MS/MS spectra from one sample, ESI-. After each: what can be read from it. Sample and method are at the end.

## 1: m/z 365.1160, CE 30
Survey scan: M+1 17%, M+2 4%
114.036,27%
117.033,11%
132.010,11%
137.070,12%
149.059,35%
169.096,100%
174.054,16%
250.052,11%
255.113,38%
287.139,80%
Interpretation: [M-H]- of C17H22N2O5S; best candidate, uncertain: COC(=O)C(NC(=O)Cc1ccccc1)C1NC(C(=O)O)C(C)(C)S1. Observed at 614 s.
Possible structures for C17H22N2O5S [M-H]- (probability): COC(=O)C(NC(=O)Cc1ccccc1)C1NC(C(=O)O)C(C)(C)S1 (0.52) | COC(=O)C(=CNC(C(=O)O)C(C)(C)S)NC(=O)Cc1ccccc1 (0.06) | other (0.42)
Annotated peaks: 149.059 C9H9O2- | 169.096 C8H13N2O2- (loss of C9H8O3S) | 174.054 C10H8NO2- (loss of C7H13NO3S) | 250.052 C12H12NO3S- (loss of C5H9NO2) | 255.113 C15H15N2O2- (loss of C2H6O3S) | 287.139 C16H19N2O3- (loss of CH2O2S)

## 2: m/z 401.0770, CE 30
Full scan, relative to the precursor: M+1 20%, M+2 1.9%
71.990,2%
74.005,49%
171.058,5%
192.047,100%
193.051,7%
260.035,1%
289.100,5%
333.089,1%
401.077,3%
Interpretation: [M-H+HCOONa]- of C16H18N2O4S; probably Penicillin G, CC1(C)SC2C(NC(=O)Cc3ccccc3)C(=O)N2C1C(=O)O or a near isomer. Another ion of the same compound would help confirm this. Observed at 621 s.
Annotated peaks: 171.058 C7H11N2OS- | 289.100 C15H17N2O2S- (loss of C2HNaO4) | 401.077 C17H18N2NaO6S- precursor

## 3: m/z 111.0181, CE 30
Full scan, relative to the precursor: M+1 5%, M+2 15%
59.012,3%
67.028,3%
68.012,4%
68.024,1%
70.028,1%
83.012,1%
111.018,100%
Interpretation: Neutral losses: HNCO to 68.012, CO2 to 67.028. Observed at 663 s.

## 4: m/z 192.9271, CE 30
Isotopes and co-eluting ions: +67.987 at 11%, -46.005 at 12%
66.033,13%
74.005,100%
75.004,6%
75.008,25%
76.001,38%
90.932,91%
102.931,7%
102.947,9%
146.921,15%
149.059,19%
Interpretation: Reads as inorganic or metal-containing ion. This scan alone may not settle the call. Observed at 626 s.

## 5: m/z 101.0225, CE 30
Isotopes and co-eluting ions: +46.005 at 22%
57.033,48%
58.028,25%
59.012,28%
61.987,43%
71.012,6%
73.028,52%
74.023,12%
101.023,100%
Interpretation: Neutral losses: CO to 73.028, CH2O to 71.012, C2H2O to 59.012, CO2 to 57.033. Observed at 653 s.

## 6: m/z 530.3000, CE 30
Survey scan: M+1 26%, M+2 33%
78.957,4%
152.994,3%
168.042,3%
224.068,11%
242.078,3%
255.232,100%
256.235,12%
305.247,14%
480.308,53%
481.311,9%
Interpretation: Probably LPC 16:0, C24H50NO7P, as [M+Cl]-. Observed at 649 s.
Annotated peaks: 255.232 C16H31O2-

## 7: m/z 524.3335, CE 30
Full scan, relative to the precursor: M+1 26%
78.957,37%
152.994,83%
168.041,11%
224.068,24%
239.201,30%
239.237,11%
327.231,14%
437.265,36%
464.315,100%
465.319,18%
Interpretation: Ion formula C25H51NO8P-; adduct and structure open. Observed at 690 s.
Annotated peaks: 152.994 C3H6O5P- | 168.041 C4H11NO4P- | 224.068 C7H15NO5P- | 239.201 C15H27O2- | 239.237 C16H31O- | 327.231 C22H31O2- (loss of C3H20NO6P) | 437.265 C21H42O7P- (loss of C4H9NO)

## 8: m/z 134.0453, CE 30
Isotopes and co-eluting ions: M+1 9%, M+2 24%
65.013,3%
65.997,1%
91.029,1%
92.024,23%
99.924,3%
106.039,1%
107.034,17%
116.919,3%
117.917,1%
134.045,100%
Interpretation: Neutral losses: HCN to 107.034. Observed at 698 s.

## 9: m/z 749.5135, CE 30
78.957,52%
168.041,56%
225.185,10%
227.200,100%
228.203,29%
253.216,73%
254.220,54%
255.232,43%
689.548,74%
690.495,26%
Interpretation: Lipid PC 30:1 (C38H74NO8P, [M+HCOO]-); chains and positions are not fixed. The selected precursor is its M+1 isotope peak. Observed at 688 s.

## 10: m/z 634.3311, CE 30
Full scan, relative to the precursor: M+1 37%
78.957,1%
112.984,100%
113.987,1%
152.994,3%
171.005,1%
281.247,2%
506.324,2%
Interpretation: Ion formula C28H54NNaO11P-; adduct and structure open. Another ion of the same compound would help confirm this. Some main peaks are unassigned, so the spectrum may be mixed. Observed at 679 s.

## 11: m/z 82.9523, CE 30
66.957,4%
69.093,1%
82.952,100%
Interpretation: Reads as inorganic or metal-containing ion. This scan alone may not settle the call. The spectrum may be mixed. Observed at 617 s.

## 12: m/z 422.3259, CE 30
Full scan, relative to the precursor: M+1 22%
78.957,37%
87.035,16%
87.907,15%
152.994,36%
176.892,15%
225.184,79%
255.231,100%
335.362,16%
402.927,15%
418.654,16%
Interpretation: Ion formula C25H44NO4-; adduct and structure open. This scan alone may not settle the call. Observed at 677 s.
Annotated peaks: 225.184 C14H25O2- (loss of C11H19NO2) | 255.231 C16H31O2- (loss of C9H13NO2)

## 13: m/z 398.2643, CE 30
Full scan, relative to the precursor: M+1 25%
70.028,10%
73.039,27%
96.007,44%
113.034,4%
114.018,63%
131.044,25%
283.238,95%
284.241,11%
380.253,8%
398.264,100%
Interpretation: Ion formula C20H36N3O5-; adduct and structure open. This scan alone may not settle the call. Observed at 715 s.

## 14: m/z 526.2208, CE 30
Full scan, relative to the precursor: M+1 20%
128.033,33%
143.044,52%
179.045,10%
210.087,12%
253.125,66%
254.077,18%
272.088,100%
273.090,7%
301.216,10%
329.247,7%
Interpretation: Tentative composition C24H36N3O8S-. Observed at 615 s.
Annotated peaks: 143.044 C5H7N2O3- | 179.045 C8H7N2O3- | 210.087 C9H12N3O3- | 253.125 C14H21O2S- | 254.077 C10H12N3O5- | 272.088 C10H14N3O6- | 301.216 C20H29O2- | 329.247 C22H33O2- (loss of C2H3N3O6S)

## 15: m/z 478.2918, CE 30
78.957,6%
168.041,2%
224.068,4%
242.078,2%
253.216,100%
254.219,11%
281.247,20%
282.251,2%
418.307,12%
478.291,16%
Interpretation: C23H45NO7P-; most likely C23H46NO7P as [M-H]-. No structure assigned. The spectrum may be mixed. Observed at 709 s.
Annotated peaks: 224.068 C7H15NO5P- | 253.216 C16H29O2- | 281.247 C18H33O2- (loss of C5H12NO5P) | 478.291 C23H45NO7P- precursor

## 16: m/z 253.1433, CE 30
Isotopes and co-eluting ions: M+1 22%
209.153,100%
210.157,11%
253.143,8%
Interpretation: Likely C=C1C(=O)OC(CCCCCCCC)C1C(=O)O (C14H22O4, [M-H]-). Observed at 674 s.
Possible structures for C14H22O4 [M-H]- (probability): C=C1C(=O)OC(CCCCCCCC)C1C(=O)O (0.81) | other (0.19)
Annotated peaks: 209.153 C13H21O2- (loss of CO2) | 253.143 C14H21O4- precursor

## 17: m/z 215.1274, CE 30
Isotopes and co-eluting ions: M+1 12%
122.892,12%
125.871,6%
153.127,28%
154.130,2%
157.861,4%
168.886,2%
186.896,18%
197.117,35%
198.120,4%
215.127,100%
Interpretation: Tentative composition C11H19O4-. The call may need more than this one scan. Observed at 620 s.
Possible structures for C11H20O4 [M-H]- (probability): Undecanedioic acid, O=C(O)CCCCCCCCCC(=O)O (0.30) | other (0.70)
Annotated peaks: 153.127 C10H17O- (loss of CH2O3) | 197.117 C11H17O3- (loss of H2O) | 215.127 C11H19O4- precursor

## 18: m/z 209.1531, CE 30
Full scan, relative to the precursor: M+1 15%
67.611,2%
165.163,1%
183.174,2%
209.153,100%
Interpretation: Ion formula C13H21O2-; adduct and structure open. Possibly formed in the source. Observed at 675 s.

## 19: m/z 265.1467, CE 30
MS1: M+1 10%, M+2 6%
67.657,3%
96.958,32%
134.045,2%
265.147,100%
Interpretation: [M-H]- of C12H26O4S; probably Dodecyl sulfate, CCCCCCCCCCCCOS(=O)(=O)O or a near isomer. Observed at 683 s.

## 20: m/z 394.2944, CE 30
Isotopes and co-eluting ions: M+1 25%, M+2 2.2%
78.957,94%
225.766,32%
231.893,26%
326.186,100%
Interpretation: Tentative composition C23H40NO4-. Some main peaks are unassigned, so the spectrum may be mixed. Observed at 657 s.

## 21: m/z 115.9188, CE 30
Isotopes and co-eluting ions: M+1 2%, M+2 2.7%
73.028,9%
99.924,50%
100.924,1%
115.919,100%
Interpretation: Reads as inorganic or metal-containing ion. This scan alone may not settle the call. Observed at 693 s.

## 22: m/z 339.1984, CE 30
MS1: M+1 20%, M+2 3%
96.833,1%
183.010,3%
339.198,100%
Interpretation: C19H31O3S-; most likely C19H32O3S as [M-H]-. No structure assigned. Class: Benzene and substituted derivatives. This scan alone may not settle the call. Observed at 688 s.
Annotated peaks: 183.010 C8H7O3S- (loss of C11H24) | 339.198 C19H31O3S- precursor

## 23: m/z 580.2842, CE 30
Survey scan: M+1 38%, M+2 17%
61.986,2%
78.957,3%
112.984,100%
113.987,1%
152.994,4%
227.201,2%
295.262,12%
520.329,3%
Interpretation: Tentative composition C24H48NNaO11P-. Another ion of the same compound would help confirm this. Some main peaks are unassigned, so the spectrum may be mixed. Observed at 700 s.

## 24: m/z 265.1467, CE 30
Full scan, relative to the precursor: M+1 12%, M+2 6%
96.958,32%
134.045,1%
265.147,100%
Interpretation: [M-H]- of C12H26O4S; probably Dodecyl sulfate, CCCCCCCCCCCCOS(=O)(=O)O or a near isomer. Observed at 647 s.

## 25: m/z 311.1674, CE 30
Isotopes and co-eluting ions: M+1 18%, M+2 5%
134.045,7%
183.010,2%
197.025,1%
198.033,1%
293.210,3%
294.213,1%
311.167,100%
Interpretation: Ion formula C17H27O3S-; adduct and structure open. Observed at 690 s.

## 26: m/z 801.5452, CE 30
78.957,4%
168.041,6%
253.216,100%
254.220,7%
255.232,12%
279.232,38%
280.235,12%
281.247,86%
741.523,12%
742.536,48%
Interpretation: Lipid PC 34:3 (C42H78NO8P, [M+HCOO]-); chains and positions are not fixed. The selected precursor is its M+1 isotope peak. Observed at 676 s.

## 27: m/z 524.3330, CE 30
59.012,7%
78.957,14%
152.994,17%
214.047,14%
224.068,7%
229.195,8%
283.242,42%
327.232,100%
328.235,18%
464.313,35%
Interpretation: Ion formula C25H51NO8P-; adduct and structure open. This scan alone may not settle the call. The spectrum may be mixed. Observed at 711 s.
Annotated peaks: 152.994 C3H6O5P- | 214.047 C5H13NO6P- | 224.068 C7H15NO5P- | 229.195 C17H25- | 283.242 C21H31- | 327.232 C22H31O2- (loss of C3H20NO6P) | 464.313 C23H47NO6P- (loss of C2H4O2)

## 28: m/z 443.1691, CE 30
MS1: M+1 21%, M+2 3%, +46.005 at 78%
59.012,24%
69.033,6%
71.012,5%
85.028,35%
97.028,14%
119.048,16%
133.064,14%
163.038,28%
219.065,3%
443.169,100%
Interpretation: Ion formula C24H27O8-; adduct and structure open. Another ion of the same compound would help confirm this. Observed at 641 s.

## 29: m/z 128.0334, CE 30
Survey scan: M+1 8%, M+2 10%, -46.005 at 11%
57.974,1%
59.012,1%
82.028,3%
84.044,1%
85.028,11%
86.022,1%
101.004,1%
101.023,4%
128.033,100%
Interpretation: Neutral losses: HCN to 101.023, HNCO to 85.028, CH2O2 to 82.028. Observed at 643 s.

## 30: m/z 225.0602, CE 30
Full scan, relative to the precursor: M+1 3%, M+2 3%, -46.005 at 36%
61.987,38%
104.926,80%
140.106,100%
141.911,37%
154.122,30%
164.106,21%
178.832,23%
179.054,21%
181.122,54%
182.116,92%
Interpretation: Reads as inorganic or metal-containing ion. This scan alone may not settle the call. Observed at 616 s.

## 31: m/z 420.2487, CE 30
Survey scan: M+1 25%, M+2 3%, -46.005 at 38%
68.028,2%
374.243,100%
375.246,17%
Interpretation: Tentative composition C22H34N3O5-. Observed at 696 s.
Annotated peaks: 374.243 C21H32N3O3- (loss of CH2O2)

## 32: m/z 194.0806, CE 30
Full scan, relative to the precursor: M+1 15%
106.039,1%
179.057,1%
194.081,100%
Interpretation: Tentative composition C10H12NO3-. This scan alone may not settle the call. Observed at 705 s.

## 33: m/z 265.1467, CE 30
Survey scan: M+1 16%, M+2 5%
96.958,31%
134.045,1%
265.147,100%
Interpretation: [M-H]- of C12H26O4S; probably Dodecyl sulfate, CCCCCCCCCCCCOS(=O)(=O)O or a near isomer. Observed at 653 s.

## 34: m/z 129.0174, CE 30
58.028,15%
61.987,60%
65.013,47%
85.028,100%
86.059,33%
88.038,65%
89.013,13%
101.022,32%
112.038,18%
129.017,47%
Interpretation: Neutral losses: CO to 101.022, CO2 to 85.028. The spectrum may be mixed. Observed at 634 s.

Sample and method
Organism: Homo sapiens
Preparation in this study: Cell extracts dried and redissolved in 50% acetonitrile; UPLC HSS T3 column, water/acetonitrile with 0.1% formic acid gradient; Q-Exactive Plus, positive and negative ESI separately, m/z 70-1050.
Genotype: SIRT3 knockdown (shSIRT3)
Material: colorectal cancer cells
Method: negative mode, HSS T3 reversed phase
Treatment: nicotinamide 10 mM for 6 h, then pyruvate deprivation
Strain: RKO
Time: 72 h pyruvate deprivation
Study: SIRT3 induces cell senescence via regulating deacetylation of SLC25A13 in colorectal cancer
